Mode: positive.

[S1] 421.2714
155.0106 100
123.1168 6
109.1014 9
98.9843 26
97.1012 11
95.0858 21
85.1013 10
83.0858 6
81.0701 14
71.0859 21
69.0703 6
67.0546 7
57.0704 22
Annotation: Tentative composition C21H42O6P+. Likely class: Glycerophospholipids. tR 412 s.
Possible structures for C21H41O6P [M+H]+ (probability): CPA(18:0/0:0), CCCCCCCCCCCCCCCCCC(=O)OCC1COP(=O)(O)O1 0.41 | other 0.59
Assigned peaks: 57.0704: C4H9+ | 67.0546: C5H7+ | 69.0703: C5H9+ | 71.0859: C5H11+ | 81.0701: C6H9+ | 83.0858: C6H11+ | 85.1013: C6H13+ | 95.0858: C7H11+ | 97.1012: C7H13+ | 98.9843: H4O4P+ | 109.1014: C8H13+ | 123.1168: C9H15+ | 155.0106: C3H8O5P+

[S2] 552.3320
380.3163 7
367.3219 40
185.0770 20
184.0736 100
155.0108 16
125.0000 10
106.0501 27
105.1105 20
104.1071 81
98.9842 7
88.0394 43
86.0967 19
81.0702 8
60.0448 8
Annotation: A weak lead: LPS 20:1, C26H50NO9P, [M+H]+. tR 423 s.
Assigned peaks: 60.0448: C2H6NO+ | 81.0702: C6H9+ | 86.0967: C5H12N+ | 88.0394: C3H6NO2+ | 98.9842: H4O4P+ | 104.1071: C5H14NO+ | 106.0501: C3H8NO3+ | 125.0000: C2H6O4P+ | 155.0108: C3H8O5P+ | 184.0736: C5H15NO4P+ | 367.3219: C23H43O3+ (C3H8NO6P lost) | 380.3163: C23H42NO3+ (C3H9O6P lost)

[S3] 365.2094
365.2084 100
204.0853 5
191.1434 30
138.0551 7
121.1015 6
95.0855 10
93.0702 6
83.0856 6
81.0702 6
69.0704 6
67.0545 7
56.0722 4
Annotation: By mass alone: 138.0551 C7H8NO2+, 121.1015 C9H13+, 95.0855 C7H11+, 93.0702 C7H9+, 83.0856 C6H11+, 81.0702 C6H9+, 69.0704 C5H9+, 67.0545 C5H7+. tR 392 s.

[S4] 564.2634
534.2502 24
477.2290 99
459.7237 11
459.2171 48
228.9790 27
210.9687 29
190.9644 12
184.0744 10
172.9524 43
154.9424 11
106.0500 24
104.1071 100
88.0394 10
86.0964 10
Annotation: By mass alone: 106.0500 C3H8NO3+, 104.1071 C5H14NO+, 88.0394 C3H6NO2+, 86.0964 C5H12N+. tR 412 s.

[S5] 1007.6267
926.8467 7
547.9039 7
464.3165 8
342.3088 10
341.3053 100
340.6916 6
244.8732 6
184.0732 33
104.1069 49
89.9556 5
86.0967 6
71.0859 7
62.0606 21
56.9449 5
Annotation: By mass alone: 104.1069 C5H14NO+, 86.0967 C5H12N+, 71.0859 C5H11+, 62.0606 C2H8NO+. tR 411 s.

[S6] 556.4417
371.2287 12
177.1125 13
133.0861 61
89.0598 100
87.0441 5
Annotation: [M+NH4]+ of C28H58O9; probably Octaethylene glycol monododecyl ether, CCCCCCCCCCCCOCCOCCOCCOCCOCCOCCOCCOCCO or a near isomer. tR 417 s.
Possible structures for C28H58O9 [M+NH4]+ (probability): Octaethylene glycol monododecyl ether, CCCCCCCCCCCCOCCOCCOCCOCCOCCOCCOCCOCCO 0.73 | other 0.27
Assigned peaks: 87.0441: C4H7O2+ | 89.0598: C4H9O2+ | 133.0861: C6H13O3+ | 177.1125: C8H17O4+ | 371.2287: C16H35O9+ (C12H27N lost)

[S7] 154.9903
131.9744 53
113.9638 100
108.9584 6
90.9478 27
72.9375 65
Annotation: Likely inorganic or metal-containing ion. tR 422 s.

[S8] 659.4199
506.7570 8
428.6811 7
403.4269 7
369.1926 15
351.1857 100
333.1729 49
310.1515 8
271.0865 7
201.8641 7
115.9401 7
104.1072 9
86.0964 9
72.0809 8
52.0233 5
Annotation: By mass alone: 104.1072 C5H14NO+, 86.0964 C5H12N+, 72.0809 C4H10N+. tR 394 s.

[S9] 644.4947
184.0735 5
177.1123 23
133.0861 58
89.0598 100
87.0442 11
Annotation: Ion C32H70NO11+, likely [M+NH4]+ of C32H66O11; structure open. Likely class: Organooxygen compounds. tR 415 s.
Possible structures for C32H66O11 [M+NH4]+ (probability): CCCCCCCCCCCCOCCOCCOCCOCCOCCOCCOCCOCCOCCOCCO 0.37 | CC(C)CC(C)CC(CC(C)C)OCCOCCOCCOCCOCCOCCOCCOCCOCCOCCO 0.06 | CCCCCCCCCCC(C)OCCOCCOCCOCCOCCOCCOCCOCCOCCOCCO (in silico) 0.04 | other 0.53
Assigned peaks: 87.0442: C4H7O2+ | 89.0598: C4H9O2+ | 133.0861: C6H13O3+ | 177.1123: C8H17O4+

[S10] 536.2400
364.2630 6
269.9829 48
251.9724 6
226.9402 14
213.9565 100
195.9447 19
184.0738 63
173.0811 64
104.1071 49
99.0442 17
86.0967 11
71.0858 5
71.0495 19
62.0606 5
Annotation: By mass alone: 104.1071 C5H14NO+, 99.0442 C5H7O2+, 86.0967 C5H12N+, 71.0858 C5H11+, 71.0495 C4H7O+. tR 408 s.

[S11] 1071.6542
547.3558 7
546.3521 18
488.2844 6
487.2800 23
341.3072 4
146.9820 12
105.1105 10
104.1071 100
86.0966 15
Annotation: By mass alone: 104.1071 C5H14NO+, 86.0966 C5H12N+. tR 413 s.

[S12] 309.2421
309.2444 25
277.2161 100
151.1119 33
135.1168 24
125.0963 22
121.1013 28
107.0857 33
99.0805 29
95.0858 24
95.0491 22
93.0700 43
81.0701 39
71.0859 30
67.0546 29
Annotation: Likely the lipid FA 18:3;O methyl ester (C19H32O3, [M+H]+). tR 403 s.
Assigned peaks: 67.0546: C5H7+ | 71.0859: C5H11+ | 81.0701: C6H9+ | 93.0700: C7H9+ | 95.0491: C6H7O+ | 95.0858: C7H11+ | 99.0805: C6H11O+ | 107.0857: C8H11+ | 121.1013: C9H13+ (C10H20O3 lost) | 125.0963: C8H13O+ (C11H20O2 lost) | 135.1168: C10H15+ (C9H18O3 lost) | 151.1119: C10H15O+ (C9H18O2 lost) | 277.2161: C18H29O2+ (CH4O lost) | 309.2444: precursor

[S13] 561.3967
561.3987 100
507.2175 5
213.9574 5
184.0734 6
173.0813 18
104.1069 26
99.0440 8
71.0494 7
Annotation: The ion is C28H58NaO9+. Another ion of the same compound would help confirm this. tR 417 s.
Assigned peaks: 71.0494: C4H7O+ | 99.0440: C5H7O2+ | 173.0813: C8H13O4+ | 184.0734: C9H12O4+• | 561.3987: precursor

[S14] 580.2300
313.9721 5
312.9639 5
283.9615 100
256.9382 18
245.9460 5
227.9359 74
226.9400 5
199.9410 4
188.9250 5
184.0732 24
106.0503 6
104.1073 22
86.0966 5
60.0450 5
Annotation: By mass alone: 106.0503 C3H8NO3+, 104.1073 C5H14NO+. tR 412 s.

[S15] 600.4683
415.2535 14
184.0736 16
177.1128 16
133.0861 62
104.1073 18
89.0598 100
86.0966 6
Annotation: [M+NH4]+ of C30H62O10; probably Polidocanol, CCCCCCCCCCCCOCCOCCOCCOCCOCCOCCOCCOCCOCCO or a near isomer. tR 416 s.
Possible structures for C30H62O10 [M+NH4]+ (probability): Polidocanol, CCCCCCCCCCCCOCCOCCOCCOCCOCCOCCOCCOCCOCCO 0.85 | other 0.15
Assigned peaks: 89.0598: C4H9O2+ | 133.0861: C6H13O3+ | 177.1128: C8H17O4+ | 184.0736: C9H12O4+• | 415.2535: C18H39O10+ (C12H27N lost)

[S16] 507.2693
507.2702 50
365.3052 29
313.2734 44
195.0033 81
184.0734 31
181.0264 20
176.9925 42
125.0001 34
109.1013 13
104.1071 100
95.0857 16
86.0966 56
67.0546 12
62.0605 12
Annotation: By mass alone: 109.1013 C8H13+, 104.1071 C5H14NO+, 95.0857 C7H11+, 86.0966 C5H12N+, 67.0546 C5H7+, 62.0605 C2H8NO+. tR 398 s.

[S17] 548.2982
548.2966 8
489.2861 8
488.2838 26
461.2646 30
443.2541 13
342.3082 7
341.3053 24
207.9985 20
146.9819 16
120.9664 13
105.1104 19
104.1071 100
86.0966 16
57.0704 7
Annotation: A weak lead: LPS 18:0, C24H48NO9P, [M+Na]+. tR 414 s.
Assigned peaks: 57.0704: C4H9+ | 86.0966: C5H12N+ | 104.1071: C5H14NO+ | 146.9819: C2H5NaO4P+ | 207.9985: C3H8NNaO6P+ | 341.3053: C21H41O3+ | 443.2541: C21H41NaO6P+ (C3H7NO3 lost) | 461.2646: C21H43NaO7P+ (C3H5NO2 lost) | 548.2966: precursor

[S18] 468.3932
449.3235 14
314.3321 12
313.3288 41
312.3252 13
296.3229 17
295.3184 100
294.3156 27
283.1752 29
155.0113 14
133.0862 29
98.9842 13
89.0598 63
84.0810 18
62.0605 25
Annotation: By mass alone: 133.0862 C6H13O3+, 89.0598 C4H9O2+, 84.0810 C5H10N+, 62.0605 C2H8NO+. tR 420 s.

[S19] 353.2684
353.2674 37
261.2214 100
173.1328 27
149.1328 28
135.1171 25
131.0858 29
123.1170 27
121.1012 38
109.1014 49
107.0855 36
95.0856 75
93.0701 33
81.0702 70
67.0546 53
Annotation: A weak lead: MG 18:3, C21H36O4, [M+H]+. tR 414 s.
Assigned peaks: 67.0546: C5H7+ | 81.0702: C6H9+ | 93.0701: C7H9+ | 95.0856: C7H11+ | 107.0855: C8H11+ | 109.1014: C8H13+ | 121.1012: C9H13+ | 123.1170: C9H15+ | 131.0858: C10H11+ | 135.1171: C10H15+ | 149.1328: C11H17+ | 173.1328: C13H17+ (C8H20O4 lost) | 261.2214: C18H29O+ (C3H8O3 lost) | 353.2674: precursor

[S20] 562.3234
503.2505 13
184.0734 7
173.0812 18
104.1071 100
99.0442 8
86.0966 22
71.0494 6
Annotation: Candidate ion formulas, none certain: C27H48NO11+ 0.42. Mass differences fit C3H9N to 503.2505. By mass alone: 173.0812 C8H13O4+, 104.1071 C5H14NO+, 99.0442 C5H7O2+, 86.0966 C5H12N+, 71.0494 C4H7O+. tR 411 s.

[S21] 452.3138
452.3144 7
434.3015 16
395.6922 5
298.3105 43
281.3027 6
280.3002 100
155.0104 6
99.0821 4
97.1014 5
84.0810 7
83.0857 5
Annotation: A weak lead: LPE O-17:1, C22H46NO6P, [M+H]+. tR 399 s.
Assigned peaks: 83.0857: C6H11+ | 84.0810: C5H10N+ | 97.1014: C7H13+ | 155.0104: C3H8O5P+ | 280.3002: C19H38N+ (C3H9O6P lost) | 298.3105: C19H40NO+ (C3H7O5P lost) | 452.3144: precursor

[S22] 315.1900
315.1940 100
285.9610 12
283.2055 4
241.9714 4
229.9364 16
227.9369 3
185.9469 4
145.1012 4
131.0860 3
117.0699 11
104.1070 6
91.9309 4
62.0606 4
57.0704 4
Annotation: By mass alone: 145.1012 C11H13+, 131.0860 C10H11+, 117.0699 C9H9+, 104.1070 C5H14NO+, 62.0606 C2H8NO+, 57.0704 C4H9+. tR 413 s.

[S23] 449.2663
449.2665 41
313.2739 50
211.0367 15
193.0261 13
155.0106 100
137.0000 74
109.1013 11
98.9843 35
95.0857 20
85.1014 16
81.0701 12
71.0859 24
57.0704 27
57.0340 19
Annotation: Ion C22H42O7P+, likely [M+H]+ of C22H41O7P; structure open. Another ion of the same compound would help confirm this. tR 395 s.
Assigned peaks: 57.0340: C3H5O+ | 57.0704: C4H9+ | 71.0859: C5H11+ | 81.0701: C6H9+ | 85.1014: C6H13+ | 95.0857: C7H11+ | 98.9843: H4O4P+ | 109.1013: C8H13+ | 137.0000: C3H6O4P+ | 155.0106: C3H8O5P+ | 193.0261: C6H10O5P+ | 211.0367: C6H12O6P+ | 313.2739: C19H37O3+ (C3H5O4P lost) | 449.2665: precursor

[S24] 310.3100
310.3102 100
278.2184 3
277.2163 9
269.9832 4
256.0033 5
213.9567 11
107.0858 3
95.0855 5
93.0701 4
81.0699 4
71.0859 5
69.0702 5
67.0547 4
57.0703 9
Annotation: Tentative composition C20H40NO+. A better scan would help confirm this. tR 409 s.
Assigned peaks: 57.0703: C4H9+ | 67.0547: C5H7+ | 69.0702: C5H9+ | 71.0859: C5H11+ | 81.0699: C6H9+ | 93.0701: C7H9+ | 95.0855: C7H11+ | 107.0858: C8H11+ | 310.3102: precursor

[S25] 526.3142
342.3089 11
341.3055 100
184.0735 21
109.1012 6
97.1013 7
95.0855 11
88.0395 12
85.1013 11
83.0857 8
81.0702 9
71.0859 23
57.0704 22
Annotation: Likely the lipid LPS 18:0 (C24H48NO9P, [M+H]+). tR 402 s.
Assigned peaks: 57.0704: C4H9+ | 71.0859: C5H11+ | 81.0702: C6H9+ | 83.0857: C6H11+ | 85.1013: C6H13+ | 88.0395: C3H6NO2+ | 95.0855: C7H11+ | 97.1013: C7H13+ | 109.1012: C8H13+ | 184.0735: C5H15NO4P+ | 341.3055: C21H41O3+ (C3H8NO6P lost)

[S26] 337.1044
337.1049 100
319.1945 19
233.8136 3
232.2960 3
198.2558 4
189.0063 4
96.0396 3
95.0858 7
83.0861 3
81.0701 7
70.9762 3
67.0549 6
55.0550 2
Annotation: Tentative composition C18H18NaO5+. tR 390 s.

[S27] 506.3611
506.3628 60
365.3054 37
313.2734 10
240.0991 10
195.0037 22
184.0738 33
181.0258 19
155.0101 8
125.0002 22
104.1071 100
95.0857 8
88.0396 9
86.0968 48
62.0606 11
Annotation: Ion C26H53NO6P+, likely [M+H]+ of C26H52NO6P; structure open. Likely class: Glycerophospholipids. tR 404 s.
Assigned peaks: 62.0606: C2H8NO+ | 86.0968: C5H12N+ | 88.0396: C3H6NO2+ | 95.0857: C7H11+ | 104.1071: C5H14NO+ | 125.0002: C2H6O4P+ | 155.0101: C3H8O5P+ | 181.0258: C5H10O5P+ | 184.0738: C5H15NO4P+ | 240.0991: C8H19NO5P+ | 313.2734: C19H37O3+ (C7H16NO3P lost) | 365.3054: C23H41O3+ (C3H12NO3P lost) | 506.3628: precursor

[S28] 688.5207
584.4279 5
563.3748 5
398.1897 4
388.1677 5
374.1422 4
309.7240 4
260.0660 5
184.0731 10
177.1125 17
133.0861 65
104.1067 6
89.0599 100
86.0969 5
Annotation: Tentatively CCCCCCCCCCCCOCCOCCOCCOCCOCCOCCOCCOCCOCCOCCOCCO or a related isomer (C34H70O12, [M+NH4]+). tR 414 s.
Possible structures for C34H70O12 [M+NH4]+ (probability): CCCCCCCCCCCCOCCOCCOCCOCCOCCOCCOCCOCCOCCOCCOCCO 0.66 | other 0.34
Assigned peaks: 89.0599: C4H9O2+ | 133.0861: C6H13O3+ | 177.1125: C8H17O4+ | 184.0731: C9H12O4+•

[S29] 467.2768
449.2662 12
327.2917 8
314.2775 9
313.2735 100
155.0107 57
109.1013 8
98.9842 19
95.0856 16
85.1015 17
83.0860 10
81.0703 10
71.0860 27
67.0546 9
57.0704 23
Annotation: Tentative composition C22H44O8P+. tR 395 s.
Assigned peaks: 57.0704: C4H9+ | 67.0546: C5H7+ | 71.0860: C5H11+ | 81.0703: C6H9+ | 83.0860: C6H11+ | 85.1015: C6H13+ | 95.0856: C7H11+ | 98.9842: H4O4P+ | 109.1013: C8H13+ | 155.0107: C3H8O5P+ | 313.2735: C19H37O3+ (C3H7O5P lost) | 449.2662: C22H42O7P+ (H2O lost)

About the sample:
Organism or sample type: Mus musculus
Acquired on: Q Exactive
Sample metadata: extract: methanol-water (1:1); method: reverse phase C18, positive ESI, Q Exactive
Title: ABX 3D Mouse Plates 1-16
